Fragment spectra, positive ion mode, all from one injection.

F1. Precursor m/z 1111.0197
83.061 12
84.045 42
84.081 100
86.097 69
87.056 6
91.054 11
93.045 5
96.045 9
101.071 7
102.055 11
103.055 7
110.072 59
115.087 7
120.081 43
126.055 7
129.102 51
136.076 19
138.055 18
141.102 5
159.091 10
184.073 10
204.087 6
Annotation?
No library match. No formula scored well. Low-mass fragments fit 120.081 C8H10N+, 110.072 C5H8N3+, 86.097 C5H12N+, 84.081 C5H10N+, 84.045 C4H6NO+. Retention time: 357 s.

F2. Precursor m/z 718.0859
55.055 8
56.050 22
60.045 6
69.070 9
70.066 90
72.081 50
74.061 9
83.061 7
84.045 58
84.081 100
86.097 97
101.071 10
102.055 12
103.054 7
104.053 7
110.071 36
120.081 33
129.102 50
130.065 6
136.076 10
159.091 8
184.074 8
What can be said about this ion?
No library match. No formula scored well. Low-mass fragments fit 86.097 C5H12N+, 84.081 C5H10N+, 84.045 C4H6NO+, 72.081 C4H10N+, 70.066 C4H8N+. Retention time: 363 s.

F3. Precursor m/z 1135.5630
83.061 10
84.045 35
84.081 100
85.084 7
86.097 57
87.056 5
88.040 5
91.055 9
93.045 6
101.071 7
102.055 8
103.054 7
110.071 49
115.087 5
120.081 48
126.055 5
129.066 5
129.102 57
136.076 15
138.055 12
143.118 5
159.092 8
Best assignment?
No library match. No formula scored well. Low-mass fragments fit 120.081 C8H10N+, 110.071 C5H8N3+, 86.097 C5H12N+, 84.081 C5H10N+, 84.045 C4H6NO+. Retention time: 361 s.

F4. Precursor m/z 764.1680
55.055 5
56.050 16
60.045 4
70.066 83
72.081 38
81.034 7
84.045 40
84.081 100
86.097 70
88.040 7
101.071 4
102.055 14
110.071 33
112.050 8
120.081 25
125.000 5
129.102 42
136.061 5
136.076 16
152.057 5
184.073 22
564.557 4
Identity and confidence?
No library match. No formula scored well. Low-mass fragments fit 86.097 C5H12N+, 84.081 C5H10N+, 84.045 C4H6NO+, 72.081 C4H10N+, 70.066 C4H8N+. Retention time: 368 s.

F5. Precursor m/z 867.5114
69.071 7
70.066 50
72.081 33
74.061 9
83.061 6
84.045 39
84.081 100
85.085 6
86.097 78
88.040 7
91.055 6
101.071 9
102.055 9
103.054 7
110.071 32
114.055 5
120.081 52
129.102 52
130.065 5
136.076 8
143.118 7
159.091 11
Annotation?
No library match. No formula scored well. Low-mass fragments fit 120.081 C8H10N+, 86.097 C5H12N+, 84.081 C5H10N+, 84.045 C4H6NO+, 70.066 C4H8N+. Retention time: 360 s.

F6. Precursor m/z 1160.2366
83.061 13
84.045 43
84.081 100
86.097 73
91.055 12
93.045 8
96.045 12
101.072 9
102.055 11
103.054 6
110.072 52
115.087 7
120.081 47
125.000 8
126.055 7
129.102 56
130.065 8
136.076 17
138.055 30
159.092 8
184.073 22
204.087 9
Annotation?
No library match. No formula scored well. Low-mass fragments fit 120.081 C8H10N+, 110.072 C5H8N3+, 86.097 C5H12N+, 84.081 C5H10N+, 84.045 C4H6NO+. Retention time: 352 s.

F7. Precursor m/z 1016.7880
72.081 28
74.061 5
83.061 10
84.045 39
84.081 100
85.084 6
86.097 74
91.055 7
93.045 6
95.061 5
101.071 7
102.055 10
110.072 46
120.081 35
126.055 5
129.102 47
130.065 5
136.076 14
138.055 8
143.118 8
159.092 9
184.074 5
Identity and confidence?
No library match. No formula scored well. Low-mass fragments fit 120.081 C8H10N+, 110.072 C5H8N3+, 86.097 C5H12N+, 84.081 C5H10N+, 84.045 C4H6NO+. Retention time: 359 s.

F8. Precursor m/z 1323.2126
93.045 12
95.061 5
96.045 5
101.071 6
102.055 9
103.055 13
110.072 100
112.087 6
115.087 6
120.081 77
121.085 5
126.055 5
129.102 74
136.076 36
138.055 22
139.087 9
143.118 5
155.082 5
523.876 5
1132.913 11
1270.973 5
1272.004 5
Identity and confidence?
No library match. No formula scored well. Low-mass fragments fit 120.081 C8H10N+, 110.072 C5H8N3+, 103.055 C8H7+, 102.055 C4H8NO2+, 93.045 C5H5N2+. Retention time: 365 s.

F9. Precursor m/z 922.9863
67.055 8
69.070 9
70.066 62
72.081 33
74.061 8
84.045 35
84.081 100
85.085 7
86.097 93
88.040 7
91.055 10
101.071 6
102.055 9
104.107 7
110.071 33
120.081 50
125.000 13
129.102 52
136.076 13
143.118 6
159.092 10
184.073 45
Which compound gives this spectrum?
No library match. No formula scored well. Low-mass fragments fit 120.081 C8H10N+, 86.097 C5H12N+, 84.081 C5H10N+, 84.045 C4H6NO+, 70.066 C4H8N+. Retention time: 348 s.

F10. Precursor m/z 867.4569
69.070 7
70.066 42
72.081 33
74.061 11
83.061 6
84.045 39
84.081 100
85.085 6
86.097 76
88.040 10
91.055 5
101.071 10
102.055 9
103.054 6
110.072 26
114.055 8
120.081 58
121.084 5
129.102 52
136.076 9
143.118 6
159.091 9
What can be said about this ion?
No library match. No formula scored well. Low-mass fragments fit 120.081 C8H10N+, 86.097 C5H12N+, 84.081 C5H10N+, 84.045 C4H6NO+, 70.066 C4H8N+. Retention time: 366 s.

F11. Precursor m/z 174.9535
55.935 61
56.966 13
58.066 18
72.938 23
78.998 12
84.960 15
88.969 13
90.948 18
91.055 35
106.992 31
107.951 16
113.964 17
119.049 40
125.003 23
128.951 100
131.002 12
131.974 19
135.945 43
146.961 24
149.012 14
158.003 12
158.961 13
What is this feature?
Reads as inorganic or metal-containing ion. Estimated probability 0.80. Retention time: 450 s.

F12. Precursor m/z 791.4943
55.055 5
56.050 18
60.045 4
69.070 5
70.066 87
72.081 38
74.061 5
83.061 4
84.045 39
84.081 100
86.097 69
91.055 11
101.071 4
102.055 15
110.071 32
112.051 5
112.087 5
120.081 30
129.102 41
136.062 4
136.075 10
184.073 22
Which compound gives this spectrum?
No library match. No formula scored well. Low-mass fragments fit 86.097 C5H12N+, 84.081 C5H10N+, 84.045 C4H6NO+, 72.081 C4H10N+, 70.066 C4H8N+. Retention time: 367 s.

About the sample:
Source: Mus musculus
MS platform: Q Exactive
Latitude and longitude as deposited: 35.19 N, 97.44 W
Material: heart slices
Method: C8 column, positive mode, Q Exactive
Extract: methanol-water (1:1)
Treatment: vehicle
Project: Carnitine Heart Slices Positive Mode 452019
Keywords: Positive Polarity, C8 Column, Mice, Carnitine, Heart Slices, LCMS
